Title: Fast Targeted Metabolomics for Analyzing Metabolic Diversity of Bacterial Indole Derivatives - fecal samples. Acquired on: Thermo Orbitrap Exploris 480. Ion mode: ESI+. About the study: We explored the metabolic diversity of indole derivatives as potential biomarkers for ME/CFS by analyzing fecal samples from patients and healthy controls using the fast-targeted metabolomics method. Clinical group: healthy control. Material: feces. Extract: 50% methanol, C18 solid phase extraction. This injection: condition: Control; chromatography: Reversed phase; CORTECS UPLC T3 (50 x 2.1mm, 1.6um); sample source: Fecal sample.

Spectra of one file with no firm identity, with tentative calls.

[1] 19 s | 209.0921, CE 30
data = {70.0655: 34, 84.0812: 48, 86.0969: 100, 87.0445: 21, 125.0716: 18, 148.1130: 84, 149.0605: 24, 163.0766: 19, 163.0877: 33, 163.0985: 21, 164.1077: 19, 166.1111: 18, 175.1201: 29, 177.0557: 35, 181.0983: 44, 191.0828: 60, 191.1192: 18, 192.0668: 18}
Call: C10H13N2O3+; most likely C10H12N2O3 as [M+H]+. No structure assigned.

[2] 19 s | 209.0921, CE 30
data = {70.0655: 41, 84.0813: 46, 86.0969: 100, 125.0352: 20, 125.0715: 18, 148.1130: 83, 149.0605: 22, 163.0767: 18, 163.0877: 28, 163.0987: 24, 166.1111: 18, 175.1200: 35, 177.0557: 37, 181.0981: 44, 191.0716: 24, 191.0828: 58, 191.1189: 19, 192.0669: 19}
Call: C10H13N2O3+; most likely C10H12N2O3 as [M+H]+. No structure assigned. Confidence 0.72.
Peaks: 70.0655 = C4H8N+; 84.0813 = C5H10N+; 125.0352 = C5H5N2O2+; 125.0715 = C6H9N2O+; 149.0605 = C9H9O2+; 163.0877 = C9H11N2O+; 181.0981 = C9H13N2O2+; 191.0828 = C10H11N2O2+; 192.0669 = C10H10NO3+

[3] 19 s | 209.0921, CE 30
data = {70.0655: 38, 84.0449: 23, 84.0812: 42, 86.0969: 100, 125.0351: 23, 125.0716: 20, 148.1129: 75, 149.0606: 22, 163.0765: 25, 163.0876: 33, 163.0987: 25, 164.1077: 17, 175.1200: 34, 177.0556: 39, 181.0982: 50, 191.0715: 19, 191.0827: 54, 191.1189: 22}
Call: C10H13N2O3+; most likely C10H12N2O3 as [M+H]+. No structure assigned.

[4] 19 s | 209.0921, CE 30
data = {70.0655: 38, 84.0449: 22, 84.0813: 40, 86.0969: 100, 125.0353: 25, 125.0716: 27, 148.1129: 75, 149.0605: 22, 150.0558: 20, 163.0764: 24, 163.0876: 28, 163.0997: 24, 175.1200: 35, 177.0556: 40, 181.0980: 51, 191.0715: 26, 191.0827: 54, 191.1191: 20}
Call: C10H13N2O3+; most likely C10H12N2O3 as [M+H]+. No structure assigned. Confidence 0.71.
Peaks: 70.0655 = C4H8N+; 84.0449 = C4H6NO+; 84.0813 = C5H10N+; 125.0353 = C5H5N2O2+; 125.0716 = C6H9N2O+; 149.0605 = C9H9O2+; 150.0558 = C8H8NO2+; 163.0876 = C9H11N2O+; 181.0980 = C9H13N2O2+; 191.0827 = C10H11N2O2+

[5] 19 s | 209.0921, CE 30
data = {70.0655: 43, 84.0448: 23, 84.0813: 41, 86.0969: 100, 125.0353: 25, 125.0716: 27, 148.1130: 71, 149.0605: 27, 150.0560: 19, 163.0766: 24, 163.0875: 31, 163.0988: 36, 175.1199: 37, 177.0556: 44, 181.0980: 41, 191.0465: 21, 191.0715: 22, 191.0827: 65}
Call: C10H13N2O3+; most likely C10H12N2O3 as [M+H]+. No structure assigned. Confidence 0.71.
Peaks: 70.0655 = C4H8N+; 84.0448 = C4H6NO+; 84.0813 = C5H10N+; 125.0353 = C5H5N2O2+; 125.0716 = C6H9N2O+; 149.0605 = C9H9O2+; 150.0560 = C8H8NO2+; 163.0875 = C9H11N2O+; 181.0980 = C9H13N2O2+; 191.0827 = C10H11N2O2+

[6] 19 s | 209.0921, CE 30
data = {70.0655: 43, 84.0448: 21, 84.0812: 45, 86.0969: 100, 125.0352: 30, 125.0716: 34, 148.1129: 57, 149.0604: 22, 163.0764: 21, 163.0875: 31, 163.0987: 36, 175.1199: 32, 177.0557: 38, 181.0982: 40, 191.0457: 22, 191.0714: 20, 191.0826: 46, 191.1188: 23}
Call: C10H13N2O3+; most likely C10H12N2O3 as [M+H]+. No structure assigned. Confidence 0.71.
Peaks: 70.0655 = C4H8N+; 84.0448 = C4H6NO+; 84.0812 = C5H10N+; 125.0352 = C5H5N2O2+; 125.0716 = C6H9N2O+; 149.0604 = C9H9O2+; 163.0875 = C9H11N2O+; 181.0982 = C9H13N2O2+; 191.0826 = C10H11N2O2+

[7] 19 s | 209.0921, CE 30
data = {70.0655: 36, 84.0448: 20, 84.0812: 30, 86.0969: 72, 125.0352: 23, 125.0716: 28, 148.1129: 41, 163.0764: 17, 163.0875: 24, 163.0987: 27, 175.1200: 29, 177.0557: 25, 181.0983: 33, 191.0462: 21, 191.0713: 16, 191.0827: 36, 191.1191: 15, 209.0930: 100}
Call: C10H13N2O3+; most likely C10H12N2O3 as [M+H]+. No structure assigned. Confidence 0.70.
Peaks: 70.0655 = C4H8N+; 84.0448 = C4H6NO+; 84.0812 = C5H10N+; 125.0352 = C5H5N2O2+; 125.0716 = C6H9N2O+; 163.0875 = C9H11N2O+; 181.0983 = C9H13N2O2+; 191.0827 = C10H11N2O2+; 209.0930 = C10H13N2O3+ precursor

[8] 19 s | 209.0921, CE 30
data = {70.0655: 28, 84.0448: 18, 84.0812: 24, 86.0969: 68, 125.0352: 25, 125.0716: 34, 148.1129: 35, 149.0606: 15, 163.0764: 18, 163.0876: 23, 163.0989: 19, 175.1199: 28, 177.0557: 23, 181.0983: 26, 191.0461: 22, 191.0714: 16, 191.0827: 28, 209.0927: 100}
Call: C10H13N2O3+; most likely C10H12N2O3 as [M+H]+. No structure assigned. Confidence 0.74.
Peaks: 70.0655 = C4H8N+; 84.0448 = C4H6NO+; 84.0812 = C5H10N+; 125.0352 = C5H5N2O2+; 125.0716 = C6H9N2O+; 149.0606 = C9H9O2+; 163.0876 = C9H11N2O+; 181.0983 = C9H13N2O2+; 191.0827 = C10H11N2O2+; 209.0927 = C10H13N2O3+ precursor

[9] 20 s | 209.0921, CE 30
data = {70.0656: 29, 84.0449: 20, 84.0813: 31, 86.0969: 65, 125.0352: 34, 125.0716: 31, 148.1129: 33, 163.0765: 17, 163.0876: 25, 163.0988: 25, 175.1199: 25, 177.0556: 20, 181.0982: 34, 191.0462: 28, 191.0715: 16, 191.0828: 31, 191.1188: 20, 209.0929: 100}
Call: C10H13N2O3+; most likely C10H12N2O3 as [M+H]+. No structure assigned. Confidence 0.74.
Peaks: 70.0656 = C4H8N+; 84.0449 = C4H6NO+; 84.0813 = C5H10N+; 125.0352 = C5H5N2O2+; 125.0716 = C6H9N2O+; 163.0876 = C9H11N2O+; 181.0982 = C9H13N2O2+; 191.0828 = C10H11N2O2+; 209.0929 = C10H13N2O3+ precursor

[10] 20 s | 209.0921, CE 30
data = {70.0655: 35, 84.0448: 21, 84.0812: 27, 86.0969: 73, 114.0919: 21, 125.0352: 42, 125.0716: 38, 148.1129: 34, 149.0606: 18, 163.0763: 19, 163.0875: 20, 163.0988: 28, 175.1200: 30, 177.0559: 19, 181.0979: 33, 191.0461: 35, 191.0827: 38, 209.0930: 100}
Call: C10H13N2O3+; most likely C10H12N2O3 as [M+H]+. No structure assigned. Confidence 0.74.
Peaks: 70.0655 = C4H8N+; 84.0448 = C4H6NO+; 84.0812 = C5H10N+; 125.0352 = C5H5N2O2+; 125.0716 = C6H9N2O+; 149.0606 = C9H9O2+; 163.0875 = C9H11N2O+; 181.0979 = C9H13N2O2+; 191.0827 = C10H11N2O2+; 209.0930 = C10H13N2O3+ precursor

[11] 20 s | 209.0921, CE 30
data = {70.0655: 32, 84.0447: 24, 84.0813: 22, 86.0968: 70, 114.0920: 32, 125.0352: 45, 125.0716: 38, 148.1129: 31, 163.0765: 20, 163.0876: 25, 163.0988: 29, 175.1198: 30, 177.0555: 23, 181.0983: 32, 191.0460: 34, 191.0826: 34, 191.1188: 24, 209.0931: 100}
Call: C10H13N2O3+; most likely C10H12N2O3 as [M+H]+. No structure assigned. Confidence 0.74.
Peaks: 70.0655 = C4H8N+; 84.0447 = C4H6NO+; 84.0813 = C5H10N+; 125.0352 = C5H5N2O2+; 125.0716 = C6H9N2O+; 163.0876 = C9H11N2O+; 181.0983 = C9H13N2O2+; 191.0826 = C10H11N2O2+; 209.0931 = C10H13N2O3+ precursor

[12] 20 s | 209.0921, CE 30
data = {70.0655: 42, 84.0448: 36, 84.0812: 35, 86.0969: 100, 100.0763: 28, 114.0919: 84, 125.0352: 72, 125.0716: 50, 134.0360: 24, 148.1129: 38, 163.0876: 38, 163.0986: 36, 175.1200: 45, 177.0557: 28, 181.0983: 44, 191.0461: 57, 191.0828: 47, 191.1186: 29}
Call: C10H13N2O3+; most likely C10H12N2O3 as [M+H]+. No structure assigned. Confidence 0.73.
Peaks: 70.0655 = C4H8N+; 84.0448 = C4H6NO+; 84.0812 = C5H10N+; 100.0763 = C5H10NO+; 125.0352 = C5H5N2O2+; 125.0716 = C6H9N2O+; 134.0360 = C8H6O2+•; 163.0876 = C9H11N2O+; 181.0983 = C9H13N2O2+; 191.0828 = C10H11N2O2+

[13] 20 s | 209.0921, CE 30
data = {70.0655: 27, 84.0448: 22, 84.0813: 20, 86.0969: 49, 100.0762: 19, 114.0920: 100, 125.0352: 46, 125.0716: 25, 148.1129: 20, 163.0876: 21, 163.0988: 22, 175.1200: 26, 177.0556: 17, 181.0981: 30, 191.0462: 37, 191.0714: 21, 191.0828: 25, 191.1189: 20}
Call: C10H13N2O3+; most likely C10H12N2O3 as [M+H]+. No structure assigned.

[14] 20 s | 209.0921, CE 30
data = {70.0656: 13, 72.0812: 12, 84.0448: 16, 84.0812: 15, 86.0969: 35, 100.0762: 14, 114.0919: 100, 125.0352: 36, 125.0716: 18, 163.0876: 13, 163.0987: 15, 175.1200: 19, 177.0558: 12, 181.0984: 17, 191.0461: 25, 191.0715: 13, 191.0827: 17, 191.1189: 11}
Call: C10H13N2O3+; most likely C10H12N2O3 as [M+H]+. No structure assigned.

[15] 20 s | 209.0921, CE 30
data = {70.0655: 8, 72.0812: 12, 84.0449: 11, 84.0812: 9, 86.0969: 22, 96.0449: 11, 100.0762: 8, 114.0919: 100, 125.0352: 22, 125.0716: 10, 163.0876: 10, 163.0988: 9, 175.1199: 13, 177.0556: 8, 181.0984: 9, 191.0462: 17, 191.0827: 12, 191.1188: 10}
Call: C10H13N2O3+; most likely C10H12N2O3 as [M+H]+. No structure assigned.
